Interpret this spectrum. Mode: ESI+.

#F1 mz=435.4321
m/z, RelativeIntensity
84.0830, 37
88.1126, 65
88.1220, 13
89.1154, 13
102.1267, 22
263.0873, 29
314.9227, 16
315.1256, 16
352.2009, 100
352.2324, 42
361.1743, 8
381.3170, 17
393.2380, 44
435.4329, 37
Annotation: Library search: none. No formula scored well. Fragments with one fitting formula: 102.1267 C6H16N+, 88.1126 C5H14N+. It comes off at 11.5 min.

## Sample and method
Sample origin: Rattus norvegicus
Method: positive mode
Material: isolated skeletal muscle mitochondria (gastrocnemius)
Strain: high capacity runner (HCR)
Treatment: rest (no exercise)
Title: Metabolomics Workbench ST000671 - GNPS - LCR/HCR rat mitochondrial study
